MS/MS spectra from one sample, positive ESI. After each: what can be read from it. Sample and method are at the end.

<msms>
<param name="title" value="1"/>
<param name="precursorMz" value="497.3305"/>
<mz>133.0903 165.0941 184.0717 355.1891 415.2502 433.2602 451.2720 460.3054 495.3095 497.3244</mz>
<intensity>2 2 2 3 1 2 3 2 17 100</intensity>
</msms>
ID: Best ion formula, uncertain: C29H46NaO5+. A better scan would help confirm this. It comes off at 7.1 min.

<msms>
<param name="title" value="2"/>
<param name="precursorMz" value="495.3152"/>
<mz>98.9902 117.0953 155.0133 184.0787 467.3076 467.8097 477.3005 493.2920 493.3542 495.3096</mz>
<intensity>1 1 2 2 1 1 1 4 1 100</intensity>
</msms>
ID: No annotation. It comes off at 7.2 min.

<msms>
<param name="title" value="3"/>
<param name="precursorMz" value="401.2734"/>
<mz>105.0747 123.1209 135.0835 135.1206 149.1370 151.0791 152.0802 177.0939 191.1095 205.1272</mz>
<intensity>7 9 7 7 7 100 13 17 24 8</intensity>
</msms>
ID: Best ion formula, uncertain: C25H37O4+. A better scan would help confirm this. Some main peaks are unassigned, so the spectrum may be mixed. It comes off at 7.2 min.

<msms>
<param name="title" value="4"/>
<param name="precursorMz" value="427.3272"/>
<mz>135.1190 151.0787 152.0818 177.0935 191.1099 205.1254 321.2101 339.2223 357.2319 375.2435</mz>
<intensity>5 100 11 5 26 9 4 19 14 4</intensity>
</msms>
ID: Likely formula C28H42O3 ([M+H]+, ion C28H43O3+). Some main peaks are unassigned, so the spectrum may be mixed. It comes off at 7.3 min.

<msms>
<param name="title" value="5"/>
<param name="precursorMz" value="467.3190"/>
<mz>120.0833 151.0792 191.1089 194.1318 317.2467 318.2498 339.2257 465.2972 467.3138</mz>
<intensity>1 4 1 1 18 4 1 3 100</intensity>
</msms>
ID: Best ion formula, uncertain: C28H44NaO4+. A better scan would help confirm this. Estimated probability 0.62. It comes off at 7.3 min.

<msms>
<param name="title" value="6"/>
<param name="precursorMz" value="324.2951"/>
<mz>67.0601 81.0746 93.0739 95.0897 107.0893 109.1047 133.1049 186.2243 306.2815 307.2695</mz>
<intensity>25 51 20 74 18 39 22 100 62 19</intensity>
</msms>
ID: Precursor loses NH3 to 307.2695. Probably NAE 18:2, C20H37NO2, as [M+H]+. Some main peaks are unassigned, so the spectrum may be mixed. It comes off at 7.3 min.

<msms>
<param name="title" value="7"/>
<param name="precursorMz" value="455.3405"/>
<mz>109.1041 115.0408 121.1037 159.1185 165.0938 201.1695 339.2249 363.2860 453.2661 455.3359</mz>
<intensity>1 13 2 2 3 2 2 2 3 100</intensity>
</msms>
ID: Best ion formula, uncertain: C24H48NaO6+. Estimated probability 0.54. It comes off at 7.4 min.

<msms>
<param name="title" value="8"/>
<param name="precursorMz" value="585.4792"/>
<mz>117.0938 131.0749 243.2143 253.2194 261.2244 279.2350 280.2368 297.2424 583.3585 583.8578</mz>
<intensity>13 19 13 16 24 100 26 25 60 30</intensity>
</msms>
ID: Best ion formula, uncertain: C34H65O7+. A better scan would help confirm this. It comes off at 7.5 min.

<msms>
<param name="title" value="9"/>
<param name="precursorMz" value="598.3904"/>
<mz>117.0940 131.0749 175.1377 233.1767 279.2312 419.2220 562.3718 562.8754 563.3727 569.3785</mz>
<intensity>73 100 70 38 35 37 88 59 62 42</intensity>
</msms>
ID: Precursor loses 2 H2O to 562.3718. It comes off at 7.5 min.

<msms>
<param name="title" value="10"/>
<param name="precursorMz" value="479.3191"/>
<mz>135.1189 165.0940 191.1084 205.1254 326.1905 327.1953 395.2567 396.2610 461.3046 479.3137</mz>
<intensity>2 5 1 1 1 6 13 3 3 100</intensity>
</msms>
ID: Likely formula C29H44O4 ([M+Na]+, ion C29H44NaO4+). Estimated probability 0.75. It comes off at 7.7 min.
Candidates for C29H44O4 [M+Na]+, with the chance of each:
  CC(C)=CC(O)C(O)C(C)=CCCC(C)=CCCC1(C)CCc2c(C)c(O)c(C)c(C)c2O1 (in silico) 8%
  CC(=CCCC(C)=CCCC1(C)CCc2c(C)c(O)c(C)c(C)c2O1)CCC=C(CO)CO 4%
  something else 88%

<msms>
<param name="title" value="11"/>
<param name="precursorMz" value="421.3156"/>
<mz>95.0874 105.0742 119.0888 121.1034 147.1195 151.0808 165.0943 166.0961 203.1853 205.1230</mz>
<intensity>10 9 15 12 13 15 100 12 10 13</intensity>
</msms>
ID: Best ion formula, uncertain: C29H41O2+. A better scan would help confirm this. Some main peaks are unassigned, so the spectrum may be mixed. It comes off at 7.7 min.

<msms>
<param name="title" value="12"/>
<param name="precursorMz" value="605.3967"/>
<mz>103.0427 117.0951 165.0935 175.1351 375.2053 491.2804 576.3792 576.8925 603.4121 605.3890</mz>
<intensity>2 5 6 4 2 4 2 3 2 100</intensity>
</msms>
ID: Unassigned. It comes off at 7.9 min.

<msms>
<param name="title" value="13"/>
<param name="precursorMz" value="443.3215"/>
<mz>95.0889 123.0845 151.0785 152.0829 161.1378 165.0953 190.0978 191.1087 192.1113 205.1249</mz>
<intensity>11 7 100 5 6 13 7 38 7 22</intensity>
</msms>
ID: Best ion formula, uncertain: C28H43O4+. A better scan would help confirm this. Some main peaks are unassigned, so the spectrum may be mixed. It comes off at 7.9 min.

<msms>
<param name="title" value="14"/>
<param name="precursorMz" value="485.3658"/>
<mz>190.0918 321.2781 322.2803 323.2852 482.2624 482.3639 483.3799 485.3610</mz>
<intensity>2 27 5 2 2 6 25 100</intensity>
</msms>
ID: Best ion formula, uncertain: C29H50NaO4+. Another ion of the same compound would help confirm this. It comes off at 8.1 min.

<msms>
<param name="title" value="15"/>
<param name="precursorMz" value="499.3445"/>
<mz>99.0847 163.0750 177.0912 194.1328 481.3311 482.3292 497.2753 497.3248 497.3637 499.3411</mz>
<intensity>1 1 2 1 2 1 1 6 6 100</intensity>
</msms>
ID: Likely formula C29H48O5 ([M+Na]+, ion C29H48NaO5+). It comes off at 8.2 min.

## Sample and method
Organism: Mus musculus
Acquired on: impact
Preparation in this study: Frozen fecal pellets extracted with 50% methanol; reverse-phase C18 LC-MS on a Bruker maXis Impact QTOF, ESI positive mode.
Extract: 50% methanol
Time: day 3 post-infection
Treatment: uninfected control
Latitude and longitude as deposited: 32.84 N, 117.26 W
Method: LC-MS C18 positive ESI, maXis Impact
Material: feces
Infection phase: post
Health: healthy
